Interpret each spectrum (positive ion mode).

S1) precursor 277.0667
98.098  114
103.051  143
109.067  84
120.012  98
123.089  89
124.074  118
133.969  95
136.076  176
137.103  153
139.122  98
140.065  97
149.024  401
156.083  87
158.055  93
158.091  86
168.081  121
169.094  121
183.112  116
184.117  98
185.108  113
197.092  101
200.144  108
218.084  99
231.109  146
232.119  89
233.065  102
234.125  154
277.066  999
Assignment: No confident match or formula. Eluted at 53 s.

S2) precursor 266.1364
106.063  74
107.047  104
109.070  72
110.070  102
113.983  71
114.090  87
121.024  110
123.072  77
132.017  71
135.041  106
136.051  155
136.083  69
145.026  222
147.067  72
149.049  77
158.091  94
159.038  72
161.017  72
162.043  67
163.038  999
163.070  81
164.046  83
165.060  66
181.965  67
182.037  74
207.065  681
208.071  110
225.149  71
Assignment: [M]+ of C14H20NO4; a weak lead is Caffeoylcholine, C[N+](C)(C)CCOC(=O)C=Cc1ccc(O)c(O)c1 or something close to it. (p = 0.51). Eluted at 78 s.
Peak formulas, by exact mass: 207.065 C11H11O4+ | 163.038 C9H7O3+ | 136.051 C8H8O2+• | 114.090 C6H12NO+ | 113.983 C3NO4+

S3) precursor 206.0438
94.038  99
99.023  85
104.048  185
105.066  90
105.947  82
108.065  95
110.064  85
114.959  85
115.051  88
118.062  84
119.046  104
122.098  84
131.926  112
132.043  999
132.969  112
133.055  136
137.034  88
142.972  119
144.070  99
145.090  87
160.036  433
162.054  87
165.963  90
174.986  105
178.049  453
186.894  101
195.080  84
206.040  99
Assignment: The ion is C10H8NO4+. Eluted at 84 s.

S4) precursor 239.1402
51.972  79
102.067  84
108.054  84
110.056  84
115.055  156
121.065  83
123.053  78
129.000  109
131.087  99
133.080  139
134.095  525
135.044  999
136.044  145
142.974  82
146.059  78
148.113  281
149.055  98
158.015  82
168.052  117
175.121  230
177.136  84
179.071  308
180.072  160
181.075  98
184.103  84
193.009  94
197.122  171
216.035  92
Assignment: By mass alone: 148.113 C10H14N+, 121.065 C8H9O+, 115.055 C9H7+. Eluted at 169 s.

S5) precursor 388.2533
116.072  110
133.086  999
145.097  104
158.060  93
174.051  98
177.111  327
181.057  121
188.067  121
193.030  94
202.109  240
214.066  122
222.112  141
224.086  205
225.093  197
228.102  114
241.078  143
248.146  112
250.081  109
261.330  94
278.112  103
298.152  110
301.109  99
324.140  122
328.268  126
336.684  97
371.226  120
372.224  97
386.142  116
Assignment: Likely Octaethylene glycol, OCCOCCOCCOCCOCCOCCOCCOCCO (C16H34O9, [M+NH4]+). Eluted at 188 s.

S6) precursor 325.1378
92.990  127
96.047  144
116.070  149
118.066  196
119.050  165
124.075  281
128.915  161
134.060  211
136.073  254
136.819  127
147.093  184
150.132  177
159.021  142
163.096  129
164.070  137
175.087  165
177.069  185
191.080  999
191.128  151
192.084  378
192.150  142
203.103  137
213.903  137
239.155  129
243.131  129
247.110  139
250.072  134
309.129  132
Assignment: By mass alone: 118.066 C8H8N+, 116.070 C5H10NO2+. Eluted at 189 s.

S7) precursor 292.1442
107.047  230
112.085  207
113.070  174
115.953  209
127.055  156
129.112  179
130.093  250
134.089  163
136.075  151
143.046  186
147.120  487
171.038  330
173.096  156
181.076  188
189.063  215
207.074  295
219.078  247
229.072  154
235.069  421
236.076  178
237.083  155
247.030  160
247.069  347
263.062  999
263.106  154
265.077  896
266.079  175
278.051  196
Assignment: Mass differences fit C6H10O5 to 130.093. By mass alone: 129.112 C5H13N4+, 113.070 C5H9N2O+. Eluted at 194 s.

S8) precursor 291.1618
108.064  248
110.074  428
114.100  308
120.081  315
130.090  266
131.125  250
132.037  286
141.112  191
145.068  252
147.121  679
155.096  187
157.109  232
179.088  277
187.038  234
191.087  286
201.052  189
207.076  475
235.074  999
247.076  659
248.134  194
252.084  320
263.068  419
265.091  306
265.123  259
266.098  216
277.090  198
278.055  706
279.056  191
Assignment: By mass alone: 120.081 C8H10N+, 108.064 C3H10NO3+. Commonly read as 120.081 (phenylalanine immonium), though other structures fit. Eluted at 198 s.

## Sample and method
Organism or sample type: Homo sapiens
Instrument: maXis
Preparation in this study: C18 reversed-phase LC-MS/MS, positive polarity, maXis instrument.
Clinical group: inflammatory bowel disease
Method: C18 LC-MS/MS, positive mode, maXis
Material: stool
Dataset: IBD Biobank Stool Samples - C18-LC-MS/MS Positive Polarity
Keywords: Human, IBD, Stool
Repository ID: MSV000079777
